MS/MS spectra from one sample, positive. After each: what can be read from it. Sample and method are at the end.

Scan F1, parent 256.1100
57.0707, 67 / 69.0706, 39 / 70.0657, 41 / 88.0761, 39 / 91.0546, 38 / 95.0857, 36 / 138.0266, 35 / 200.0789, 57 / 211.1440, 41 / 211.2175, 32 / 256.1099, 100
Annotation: Best ion formula, uncertain: C13H19ClNO2+. A better scan would help confirm this. Estimated probability 0.77. tR 479 s.
Peaks: m/z 57.0707 C4H9+ loss of C9H10ClNO2; m/z 69.0706 C5H9+ loss of C8H10ClNO2; m/z 70.0657 C4H8N+ loss of C9H11ClO2; m/z 88.0761 C4H10NO+ loss of C9H9ClO; m/z 91.0546 C7H7+ loss of C6H12ClNO2; m/z 95.0857 C7H11+ loss of C6H8ClNO2; m/z 256.1099 C13H19ClNO2+ (precursor)

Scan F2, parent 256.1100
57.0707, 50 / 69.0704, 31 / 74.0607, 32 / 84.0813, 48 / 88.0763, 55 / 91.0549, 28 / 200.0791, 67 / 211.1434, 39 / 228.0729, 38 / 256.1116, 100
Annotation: C13H19ClNO2+; most likely C13H18ClNO2 as [M+H]+. No structure assigned. A better scan would help confirm this. Estimated probability 0.71. tR 480 s.
Peaks: m/z 57.0707 C4H9+ loss of C9H10ClNO2; m/z 69.0704 C5H9+ loss of C8H10ClNO2; m/z 74.0607 C3H8NO+ loss of C10H11ClO; m/z 84.0813 C5H10N+ loss of C8H9ClO2; m/z 88.0763 C4H10NO+ loss of C9H9ClO; m/z 91.0549 C7H7+ loss of C6H12ClNO2; m/z 256.1116 C13H19ClNO2+ (precursor)

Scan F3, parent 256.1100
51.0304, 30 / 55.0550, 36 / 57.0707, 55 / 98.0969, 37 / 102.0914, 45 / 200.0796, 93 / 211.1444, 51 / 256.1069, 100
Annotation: Best ion formula, uncertain: C13H19ClNO2+. A better scan would help confirm this. tR 480 s.

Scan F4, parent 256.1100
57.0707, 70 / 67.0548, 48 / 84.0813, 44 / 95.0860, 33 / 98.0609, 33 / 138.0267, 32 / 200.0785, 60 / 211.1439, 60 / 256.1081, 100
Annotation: Best ion formula, uncertain: C13H19ClNO2+. A better scan would help confirm this. Estimated probability 0.74. tR 481 s.
Peaks: m/z 57.0707 C4H9+ loss of C9H10ClNO2; m/z 67.0548 C5H7+ loss of C8H12ClNO2; m/z 84.0813 C5H10N+ loss of C8H9ClO2; m/z 95.0860 C7H11+ loss of C6H8ClNO2; m/z 98.0609 C5H8NO+ loss of C8H11ClO; m/z 256.1081 C13H19ClNO2+ (precursor)

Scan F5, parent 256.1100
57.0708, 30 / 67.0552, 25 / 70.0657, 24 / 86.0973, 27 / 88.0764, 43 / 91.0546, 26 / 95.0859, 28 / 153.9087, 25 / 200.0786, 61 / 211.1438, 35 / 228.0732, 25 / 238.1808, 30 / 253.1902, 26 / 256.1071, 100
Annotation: Best ion formula, uncertain: C13H19ClNO2+. A better scan would help confirm this. tR 481 s.

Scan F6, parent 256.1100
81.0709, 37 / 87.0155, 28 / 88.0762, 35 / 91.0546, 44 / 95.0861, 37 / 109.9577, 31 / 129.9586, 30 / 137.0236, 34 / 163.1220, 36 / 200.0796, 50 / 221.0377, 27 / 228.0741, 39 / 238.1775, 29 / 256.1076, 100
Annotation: Best ion formula, uncertain: C13H19ClNO2+. A better scan would help confirm this. tR 482 s.

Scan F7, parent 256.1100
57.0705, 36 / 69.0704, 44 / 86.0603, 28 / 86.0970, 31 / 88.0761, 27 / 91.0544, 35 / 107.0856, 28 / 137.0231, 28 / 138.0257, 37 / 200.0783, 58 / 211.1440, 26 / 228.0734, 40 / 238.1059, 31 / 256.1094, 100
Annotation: Best ion formula, uncertain: C13H19ClNO2+. A better scan would help confirm this. Estimated probability 0.80. tR 483 s.
Peaks: m/z 57.0705 C4H9+ loss of C9H10ClNO2; m/z 69.0704 C5H9+ loss of C8H10ClNO2; m/z 86.0603 C4H8NO+ loss of C9H11ClO; m/z 86.0970 C5H12N+ loss of C8H7ClO2; m/z 88.0761 C4H10NO+ loss of C9H9ClO; m/z 91.0544 C7H7+ loss of C6H12ClNO2; m/z 107.0856 C8H11+ loss of C5H8ClNO2; m/z 256.1094 C13H19ClNO2+ (precursor)

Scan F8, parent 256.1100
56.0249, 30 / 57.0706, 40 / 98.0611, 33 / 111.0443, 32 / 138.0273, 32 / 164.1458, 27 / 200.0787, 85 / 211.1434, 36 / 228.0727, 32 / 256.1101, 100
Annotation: Best ion formula, uncertain: C13H19ClNO2+. A better scan would help confirm this. tR 483 s.

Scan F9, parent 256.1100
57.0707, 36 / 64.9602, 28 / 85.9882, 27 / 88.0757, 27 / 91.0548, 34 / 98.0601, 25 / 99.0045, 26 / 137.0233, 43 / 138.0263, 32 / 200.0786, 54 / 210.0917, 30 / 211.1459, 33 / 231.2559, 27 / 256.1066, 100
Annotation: Best ion formula, uncertain: C13H19ClNO2+. A better scan would help confirm this. tR 484 s.

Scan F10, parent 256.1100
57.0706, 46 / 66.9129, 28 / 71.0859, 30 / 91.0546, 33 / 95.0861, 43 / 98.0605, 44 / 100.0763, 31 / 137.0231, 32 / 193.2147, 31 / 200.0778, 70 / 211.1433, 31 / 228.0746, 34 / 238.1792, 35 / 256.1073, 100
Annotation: Best ion formula, uncertain: C13H19ClNO2+. A better scan would help confirm this. tR 484 s.

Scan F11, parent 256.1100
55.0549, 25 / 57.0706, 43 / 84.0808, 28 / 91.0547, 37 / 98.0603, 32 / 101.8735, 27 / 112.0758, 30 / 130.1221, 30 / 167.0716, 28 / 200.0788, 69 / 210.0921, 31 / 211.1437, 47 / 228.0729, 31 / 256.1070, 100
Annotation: Best ion formula, uncertain: C13H19ClNO2+. A better scan would help confirm this. Estimated probability 0.73. tR 485 s.
Peaks: m/z 55.0549 C4H7+; m/z 57.0706 C4H9+ loss of C9H10ClNO2; m/z 84.0808 C5H10N+ loss of C8H9ClO2; m/z 91.0547 C7H7+ loss of C6H12ClNO2; m/z 98.0603 C5H8NO+ loss of C8H11ClO; m/z 112.0758 C6H10NO+ loss of C7H9ClO; m/z 130.1221 C7H16NO+ loss of C6H3ClO

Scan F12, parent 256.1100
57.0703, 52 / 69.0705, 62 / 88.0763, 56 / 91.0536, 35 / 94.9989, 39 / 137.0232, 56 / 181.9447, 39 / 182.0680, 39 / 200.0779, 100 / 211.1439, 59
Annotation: Best ion formula, uncertain: C13H19ClNO2+. A better scan would help confirm this. tR 486 s.

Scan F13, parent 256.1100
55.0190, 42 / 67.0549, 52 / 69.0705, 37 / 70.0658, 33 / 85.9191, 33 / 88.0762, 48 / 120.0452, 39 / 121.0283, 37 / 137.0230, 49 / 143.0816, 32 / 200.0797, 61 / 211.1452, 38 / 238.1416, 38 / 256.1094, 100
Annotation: Best ion formula, uncertain: C13H19ClNO2+. A better scan would help confirm this. Estimated probability 0.66. tR 486 s.
Peaks: m/z 55.0190 C3H3O+; m/z 67.0549 C5H7+ loss of C8H12ClNO2; m/z 69.0705 C5H9+ loss of C8H10ClNO2; m/z 70.0658 C4H8N+ loss of C9H11ClO2; m/z 88.0762 C4H10NO+ loss of C9H9ClO; m/z 120.0452 C7H6NO+ loss of C6H13ClO; m/z 121.0283 C7H5O2+ loss of C6H14ClN; m/z 256.1094 C13H19ClNO2+ (precursor)

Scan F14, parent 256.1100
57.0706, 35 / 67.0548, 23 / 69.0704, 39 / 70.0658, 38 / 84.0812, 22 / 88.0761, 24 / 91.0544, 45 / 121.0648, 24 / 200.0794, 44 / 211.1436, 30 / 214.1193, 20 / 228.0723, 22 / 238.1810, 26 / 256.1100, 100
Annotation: Best ion formula, uncertain: C13H19ClNO2+. This spectrum alone may not be enough to confirm it. Estimated probability 0.67. tR 487 s.
Peaks: m/z 57.0706 C4H9+ loss of C9H10ClNO2; m/z 67.0548 C5H7+ loss of C8H12ClNO2; m/z 69.0704 C5H9+ loss of C8H10ClNO2; m/z 70.0658 C4H8N+ loss of C9H11ClO2; m/z 84.0812 C5H10N+ loss of C8H9ClO2; m/z 88.0761 C4H10NO+ loss of C9H9ClO; m/z 91.0544 C7H7+ loss of C6H12ClNO2; m/z 121.0648 C8H9O+ loss of C5H10ClNO; m/z 256.1100 C13H19ClNO2+ (precursor)
Chance of each structure for C13H18ClNO2 [M+H]+: 38% Radafaxine, CC1NC(C)(C)COC1(O)c1cccc(Cl)c1; 8% hydroxybupropion, CC(NC(C)(C)CO)C(=O)c1cccc(Cl)c1; 5% 2-(4-chlorophenyl)-3,5,5-trimethylmorpholin-2-ol, CC1NC(C)(C)COC1(O)c1ccc(Cl)cc1; 49% not listed

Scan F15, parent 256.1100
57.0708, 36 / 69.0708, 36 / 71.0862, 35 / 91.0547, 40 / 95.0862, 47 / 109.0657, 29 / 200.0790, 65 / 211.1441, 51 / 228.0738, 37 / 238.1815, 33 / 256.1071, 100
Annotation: Best ion formula, uncertain: C13H19ClNO2+. This spectrum alone may not be enough to confirm it. Estimated probability 0.58. tR 490 s.
Peaks: m/z 57.0708 C4H9+ loss of C9H10ClNO2; m/z 69.0708 C5H9+ loss of C8H10ClNO2; m/z 71.0862 C5H11+ loss of C8H8ClNO2; m/z 91.0547 C7H7+ loss of C6H12ClNO2; m/z 95.0862 C7H11+ loss of C6H8ClNO2; m/z 109.0657 C7H9O+ loss of C6H10ClNO

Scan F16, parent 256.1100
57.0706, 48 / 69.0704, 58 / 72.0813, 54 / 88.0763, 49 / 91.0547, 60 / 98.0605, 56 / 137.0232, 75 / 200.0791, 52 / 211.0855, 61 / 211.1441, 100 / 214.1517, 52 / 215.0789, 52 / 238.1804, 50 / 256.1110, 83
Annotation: Best ion formula, uncertain: C13H19ClNO2+. This spectrum alone may not be enough to confirm it. Estimated probability 0.62. tR 494 s.
Peaks: m/z 57.0706 C4H9+ loss of C9H10ClNO2; m/z 69.0704 C5H9+ loss of C8H10ClNO2; m/z 72.0813 C4H10N+ loss of C9H9ClO2; m/z 88.0763 C4H10NO+ loss of C9H9ClO; m/z 91.0547 C7H7+ loss of C6H12ClNO2; m/z 98.0605 C5H8NO+ loss of C8H11ClO; m/z 256.1110 C13H19ClNO2+ (precursor)
Chance of each structure for C13H18ClNO2 [M+H]+: 33% Radafaxine, CC1NC(C)(C)COC1(O)c1cccc(Cl)c1; 7% hydroxybupropion, CC(NC(C)(C)CO)C(=O)c1cccc(Cl)c1; 4% 2-(4-chlorophenyl)-3,5,5-trimethylmorpholin-2-ol, CC1NC(C)(C)COC1(O)c1ccc(Cl)cc1; 56% not listed

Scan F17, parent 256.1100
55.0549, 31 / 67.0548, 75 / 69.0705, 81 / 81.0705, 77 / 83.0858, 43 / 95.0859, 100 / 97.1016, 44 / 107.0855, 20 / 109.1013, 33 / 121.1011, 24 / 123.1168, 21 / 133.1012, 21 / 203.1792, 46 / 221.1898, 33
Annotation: Best ion formula, uncertain: C13H19ClNO2+. This spectrum alone may not be enough to confirm it. Estimated probability 0.69. tR 501 s.
Peaks: m/z 55.0549 C4H7+; m/z 67.0548 C5H7+ loss of C8H12ClNO2; m/z 69.0705 C5H9+ loss of C8H10ClNO2; m/z 81.0705 C6H9+ loss of C7H10ClNO2; m/z 83.0858 C6H11+ loss of C7H8ClNO2; m/z 95.0859 C7H11+ loss of C6H8ClNO2; m/z 97.1016 C7H13+ loss of C6H6ClNO2; m/z 107.0855 C8H11+ loss of C5H8ClNO2; m/z 109.1013 C8H13+ loss of C5H6ClNO2; m/z 121.1011 C9H13+ loss of C4H6ClNO2; m/z 123.1168 C9H15+ loss of C4H4ClNO2; m/z 133.1012 C10H13+ loss of C3H6ClNO2

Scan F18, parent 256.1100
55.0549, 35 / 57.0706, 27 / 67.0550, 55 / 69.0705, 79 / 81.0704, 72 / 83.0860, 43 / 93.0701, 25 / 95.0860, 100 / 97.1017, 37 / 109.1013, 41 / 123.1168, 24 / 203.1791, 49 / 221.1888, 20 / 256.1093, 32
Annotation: Best ion formula, uncertain: C13H19ClNO2+. This spectrum alone may not be enough to confirm it. Estimated probability 0.74. tR 502 s.
Peaks: m/z 55.0549 C4H7+; m/z 57.0706 C4H9+ loss of C9H10ClNO2; m/z 67.0550 C5H7+ loss of C8H12ClNO2; m/z 69.0705 C5H9+ loss of C8H10ClNO2; m/z 81.0704 C6H9+ loss of C7H10ClNO2; m/z 83.0860 C6H11+ loss of C7H8ClNO2; m/z 93.0701 C7H9+ loss of C6H10ClNO2; m/z 95.0860 C7H11+ loss of C6H8ClNO2; m/z 97.1017 C7H13+ loss of C6H6ClNO2; m/z 109.1013 C8H13+ loss of C5H6ClNO2; m/z 123.1168 C9H15+ loss of C4H4ClNO2; m/z 256.1093 C13H19ClNO2+ (precursor)

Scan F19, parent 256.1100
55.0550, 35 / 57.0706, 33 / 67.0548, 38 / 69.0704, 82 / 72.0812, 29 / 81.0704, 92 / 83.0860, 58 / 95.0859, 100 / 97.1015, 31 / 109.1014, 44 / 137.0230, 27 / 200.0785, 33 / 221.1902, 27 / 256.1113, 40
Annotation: Best ion formula, uncertain: C13H19ClNO2+. This spectrum alone may not be enough to confirm it. Estimated probability 0.74. tR 503 s.
Peaks: m/z 55.0550 C4H7+; m/z 57.0706 C4H9+ loss of C9H10ClNO2; m/z 67.0548 C5H7+ loss of C8H12ClNO2; m/z 69.0704 C5H9+ loss of C8H10ClNO2; m/z 72.0812 C4H10N+ loss of C9H9ClO2; m/z 81.0704 C6H9+ loss of C7H10ClNO2; m/z 83.0860 C6H11+ loss of C7H8ClNO2; m/z 95.0859 C7H11+ loss of C6H8ClNO2; m/z 97.1015 C7H13+ loss of C6H6ClNO2; m/z 109.1014 C8H13+ loss of C5H6ClNO2; m/z 256.1113 C13H19ClNO2+ (precursor)

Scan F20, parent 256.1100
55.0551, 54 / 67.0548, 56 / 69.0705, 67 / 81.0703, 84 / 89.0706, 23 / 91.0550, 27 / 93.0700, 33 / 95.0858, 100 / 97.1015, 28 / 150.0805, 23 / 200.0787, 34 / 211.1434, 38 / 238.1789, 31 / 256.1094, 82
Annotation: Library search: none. Candidate ion formulas, none certain: C13H19ClNO2+, score 0.17; C14H14N3O2+, score 0.13. Low-mass fragments fit 97.1015 C7H13+, 95.0858 C7H11+, 93.0700 C7H9+, 91.0550 C7H7+, 89.0706 C3H9N2O+, 81.0703 C6H9+, 69.0705 C5H9+, 67.0548 C5H7+, 55.0551 C4H7+. Often a marker: 91.0550 (benzyl or tropylium); isomers are possible. tR 503 s.

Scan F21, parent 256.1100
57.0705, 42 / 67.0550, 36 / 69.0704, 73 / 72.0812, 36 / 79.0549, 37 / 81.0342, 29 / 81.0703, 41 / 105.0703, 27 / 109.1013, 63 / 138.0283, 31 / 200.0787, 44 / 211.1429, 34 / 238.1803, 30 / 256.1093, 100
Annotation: Best ion formula, uncertain: C13H19ClNO2+. This spectrum alone may not be enough to confirm it. Estimated probability 0.53. tR 504 s.
Peaks: m/z 57.0705 C4H9+ loss of C9H10ClNO2; m/z 67.0550 C5H7+ loss of C8H12ClNO2; m/z 69.0704 C5H9+ loss of C8H10ClNO2; m/z 72.0812 C4H10N+ loss of C9H9ClO2; m/z 79.0549 C6H7+ loss of C7H12ClNO2; m/z 81.0342 C5H5O+ loss of C8H14ClNO; m/z 81.0703 C6H9+ loss of C7H10ClNO2; m/z 105.0703 C8H9+ loss of C5H10ClNO2; m/z 109.1013 C8H13+ loss of C5H6ClNO2; m/z 256.1093 C13H19ClNO2+ (precursor)
Chance of each structure for C13H18ClNO2 [M+H]+: 12% Radafaxine, CC1NC(C)(C)COC1(O)c1cccc(Cl)c1; 3% hydroxybupropion, CC(NC(C)(C)CO)C(=O)c1cccc(Cl)c1; 85% not listed

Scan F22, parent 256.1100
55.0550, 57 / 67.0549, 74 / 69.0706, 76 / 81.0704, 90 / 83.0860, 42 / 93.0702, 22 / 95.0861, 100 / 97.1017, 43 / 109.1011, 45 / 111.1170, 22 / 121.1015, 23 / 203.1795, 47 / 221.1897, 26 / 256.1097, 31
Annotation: Best ion formula, uncertain: C13H19ClNO2+. This spectrum alone may not be enough to confirm it. Estimated probability 0.74. tR 507 s.
Peaks: m/z 55.0550 C4H7+; m/z 67.0549 C5H7+ loss of C8H12ClNO2; m/z 69.0706 C5H9+ loss of C8H10ClNO2; m/z 81.0704 C6H9+ loss of C7H10ClNO2; m/z 83.0860 C6H11+ loss of C7H8ClNO2; m/z 93.0702 C7H9+ loss of C6H10ClNO2; m/z 95.0861 C7H11+ loss of C6H8ClNO2; m/z 97.1017 C7H13+ loss of C6H6ClNO2; m/z 109.1011 C8H13+ loss of C5H6ClNO2; m/z 111.1170 C8H15+ loss of C5H4ClNO2; m/z 121.1015 C9H13+ loss of C4H6ClNO2; m/z 256.1097 C13H19ClNO2+ (precursor)

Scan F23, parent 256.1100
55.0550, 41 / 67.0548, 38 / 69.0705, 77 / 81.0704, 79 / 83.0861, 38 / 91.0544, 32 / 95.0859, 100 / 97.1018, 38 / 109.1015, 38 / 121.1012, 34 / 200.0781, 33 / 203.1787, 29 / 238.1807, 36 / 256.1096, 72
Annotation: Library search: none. Candidate ion formulas, none certain: C13H19ClNO2+, score 0.35; C14H14N3O2+, score 0.08. Low-mass fragments fit 121.1012 C9H13+, 109.1015 C8H13+, 97.1018 C7H13+, 95.0859 C7H11+, 91.0544 C7H7+, 83.0861 C6H11+, 81.0704 C6H9+, 69.0705 C5H9+, 67.0548 C5H7+, 55.0550 C4H7+. Often a marker: 91.0544 (benzyl or tropylium); isomers are possible. tR 509 s.

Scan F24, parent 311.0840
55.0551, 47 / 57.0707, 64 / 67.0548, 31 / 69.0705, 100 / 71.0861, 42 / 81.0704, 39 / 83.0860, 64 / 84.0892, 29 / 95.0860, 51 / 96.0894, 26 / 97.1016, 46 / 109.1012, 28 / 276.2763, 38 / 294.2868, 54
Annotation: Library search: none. No formula scored well. Low-mass fragments fit 109.1012 C8H13+, 97.1016 C7H13+, 95.0860 C7H11+, 83.0860 C6H11+, 81.0704 C6H9+, 71.0861 C5H11+, 69.0705 C5H9+, 67.0548 C5H7+, 57.0707 C4H9+, 55.0551 C4H7+. tR 520 s.

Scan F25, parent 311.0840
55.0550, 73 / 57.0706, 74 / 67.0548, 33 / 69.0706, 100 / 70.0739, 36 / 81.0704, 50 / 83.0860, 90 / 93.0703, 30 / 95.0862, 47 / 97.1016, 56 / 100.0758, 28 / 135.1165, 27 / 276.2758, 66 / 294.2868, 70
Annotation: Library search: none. No formula scored well. Low-mass fragments fit 97.1016 C7H13+, 95.0862 C7H11+, 93.0703 C7H9+, 83.0860 C6H11+, 81.0704 C6H9+, 69.0706 C5H9+, 67.0548 C5H7+, 57.0706 C4H9+, 55.0550 C4H7+. tR 521 s.

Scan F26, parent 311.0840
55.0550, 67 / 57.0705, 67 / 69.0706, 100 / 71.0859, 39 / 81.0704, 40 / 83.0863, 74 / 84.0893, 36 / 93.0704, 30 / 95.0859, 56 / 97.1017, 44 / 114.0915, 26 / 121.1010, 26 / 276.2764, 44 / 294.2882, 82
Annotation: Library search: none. No formula scored well. Low-mass fragments fit 97.1017 C7H13+, 95.0859 C7H11+, 93.0704 C7H9+, 83.0863 C6H11+, 81.0704 C6H9+, 71.0859 C5H11+, 69.0706 C5H9+, 57.0705 C4H9+, 55.0550 C4H7+. tR 521 s.

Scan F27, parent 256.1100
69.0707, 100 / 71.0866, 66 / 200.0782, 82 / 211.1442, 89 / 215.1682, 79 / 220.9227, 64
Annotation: Best ion formula, uncertain: C13H19ClNO2+. tR 525 s.

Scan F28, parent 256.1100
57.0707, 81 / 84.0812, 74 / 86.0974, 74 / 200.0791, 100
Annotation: Best ion formula, uncertain: C13H19ClNO2+. Estimated probability 0.51. tR 529 s.
Peaks: m/z 57.0707 C4H9+ loss of C9H10ClNO2; m/z 84.0812 C5H10N+ loss of C8H9ClO2; m/z 86.0974 C5H12N+ loss of C8H7ClO2

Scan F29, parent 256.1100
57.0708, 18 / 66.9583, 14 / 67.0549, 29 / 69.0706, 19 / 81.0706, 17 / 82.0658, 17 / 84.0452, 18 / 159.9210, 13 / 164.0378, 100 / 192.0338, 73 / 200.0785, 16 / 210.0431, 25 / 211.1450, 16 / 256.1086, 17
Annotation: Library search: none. Candidate ion formulas, none certain: C13H19ClNO2+, score 0.43. Low-mass fragments fit 84.0452 C4H6NO+, 82.0658 C5H8N+, 81.0706 C6H9+, 69.0706 C5H9+, 67.0549 C5H7+, 57.0708 C4H9+. Often a marker: 84.0452 (glutamate or glutamine fragment); isomers are possible. tR 535 s.

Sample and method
Mass spectrometer: Q Exactive Plus
Run type: blank
Method: positive mode, Q Exactive Plus
Project: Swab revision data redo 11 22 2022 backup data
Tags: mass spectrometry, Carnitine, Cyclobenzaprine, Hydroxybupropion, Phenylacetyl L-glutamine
